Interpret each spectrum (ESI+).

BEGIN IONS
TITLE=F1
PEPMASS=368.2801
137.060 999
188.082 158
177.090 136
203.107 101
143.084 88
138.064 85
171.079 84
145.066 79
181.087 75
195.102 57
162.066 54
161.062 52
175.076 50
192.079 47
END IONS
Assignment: Ion formula probably C21H38NO4+. This ion alone may not settle the call. It comes off at 444 s.

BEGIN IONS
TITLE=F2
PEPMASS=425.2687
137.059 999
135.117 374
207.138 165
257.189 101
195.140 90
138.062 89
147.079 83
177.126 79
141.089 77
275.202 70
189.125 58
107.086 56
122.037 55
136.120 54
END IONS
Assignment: C27H37O4+; most likely C27H36O4 as [M+H]+. No structure assigned. It comes off at 528 s.

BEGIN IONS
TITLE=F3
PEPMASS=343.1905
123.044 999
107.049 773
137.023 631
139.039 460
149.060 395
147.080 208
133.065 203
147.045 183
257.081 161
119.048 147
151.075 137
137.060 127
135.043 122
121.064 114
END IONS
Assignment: [M+H]+ of C21H26O4, probably Malabaricone B, O=C(CCCCCCCCc1ccc(O)cc1)c1c(O)cccc1O. Class: Organooxygen compounds. It comes off at 429 s.
Chance of each structure for C21H26O4 [M+H]+: Malabaricone B, O=C(CCCCCCCCc1ccc(O)cc1)c1c(O)cccc1O, p=0.87; something else, p=0.13

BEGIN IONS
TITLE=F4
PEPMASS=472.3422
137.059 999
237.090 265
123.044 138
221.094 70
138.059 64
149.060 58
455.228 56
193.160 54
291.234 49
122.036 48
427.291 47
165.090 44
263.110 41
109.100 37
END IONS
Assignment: Ion formula probably C29H46NO4+. It comes off at 493 s.

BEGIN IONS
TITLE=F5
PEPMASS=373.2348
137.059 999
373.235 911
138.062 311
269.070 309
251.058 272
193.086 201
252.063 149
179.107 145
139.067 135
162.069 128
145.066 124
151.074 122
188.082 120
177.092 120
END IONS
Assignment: C21H34NaO4+; most likely C21H34O4 as [M+Na]+. No structure assigned. Class: Phenols. It comes off at 439 s.
Chance of each structure for C21H34O4 [M+Na]+: 10-Gingerol, CCCCCCCCCC(O)CC(=O)CCc1ccc(O)c(OC)c1, p=0.19; something else, p=0.81

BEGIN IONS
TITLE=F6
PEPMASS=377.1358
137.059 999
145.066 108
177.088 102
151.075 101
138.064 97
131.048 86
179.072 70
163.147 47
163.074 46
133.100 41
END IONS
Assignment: [M+Na]+ of C21H22O5, probably CC=Cc1cc(OC)c2c(c1)C(C)C(c1cc(OC)c3c(c1)OCO3)O2. Class: 2-arylbenzofuran flavonoids. This ion alone may not settle the call. It comes off at 454 s.

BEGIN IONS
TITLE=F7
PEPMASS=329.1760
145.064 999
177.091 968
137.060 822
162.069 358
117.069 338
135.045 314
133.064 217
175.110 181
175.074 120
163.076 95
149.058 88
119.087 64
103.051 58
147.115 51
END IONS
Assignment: [M+H]+ of C20H24O4; probably COc1cc(CC(C)C(C)Cc2ccc3c(c2)OCO3)ccc1O or a near isomer. A better scan would help confirm this. It comes off at 445 s.
Chance of each structure for C20H24O4 [M+H]+: COc1cc(CC(C)C(C)Cc2ccc3c(c2)OCO3)ccc1O, p=0.46; Isoanwulignan, COc1ccc(CC(C)C(C)Cc2ccc3c(c2)OCO3)cc1O, p=0.04; something else, p=0.50

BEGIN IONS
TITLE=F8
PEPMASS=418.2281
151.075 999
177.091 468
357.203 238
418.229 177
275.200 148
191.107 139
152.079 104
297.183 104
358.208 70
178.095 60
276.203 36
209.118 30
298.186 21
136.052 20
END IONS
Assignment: Tentatively CCCCCC(CC(CCc1ccc(OC)c(OC)c1)OC(C)=O)OC(C)=O or a related isomer (C22H34O6, [M+Na]+). Class: Fatty Acyls. The selected precursor is its M+1 isotope peak. It comes off at 448 s.

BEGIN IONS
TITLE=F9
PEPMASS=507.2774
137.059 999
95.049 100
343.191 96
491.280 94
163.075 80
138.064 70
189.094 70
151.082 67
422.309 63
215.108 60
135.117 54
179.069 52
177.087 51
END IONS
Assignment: By mass alone: 135.117 C10H15+, 95.049 C6H7O+. It comes off at 469 s.

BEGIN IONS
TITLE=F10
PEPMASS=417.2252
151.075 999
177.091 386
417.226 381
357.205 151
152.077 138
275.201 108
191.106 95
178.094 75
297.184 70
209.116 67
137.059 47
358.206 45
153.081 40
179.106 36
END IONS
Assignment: Neutral losses: C2H4O2 to 357.205. [M+Na]+ of C22H34O6; probably CCCCCC(CC(CCc1ccc(OC)c(OC)c1)OC(C)=O)OC(C)=O or a near isomer. Class: Fatty Acyls. It comes off at 451 s.
Chance of each structure for C22H34O6 [M+Na]+: CCCCCC(CC(CCc1ccc(OC)c(OC)c1)OC(C)=O)OC(C)=O, p=0.72; something else, p=0.28

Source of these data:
Source given for the study: food metagenome
Instrument: maXis
Study design: Global FoodOmics survey of thousands of food and beverage samples, ethanol-extracted and profiled by untargeted LC-MS/MS. It includes a cider fermentation time series of apple juice and skin sampled over fermentation days across orchards and apple varieties.
Sample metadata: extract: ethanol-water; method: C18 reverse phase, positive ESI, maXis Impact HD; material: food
Title: GFOP - Food - Plate1-26;28
Tags: Food, Global FoodOmics, GFOP, Beverage
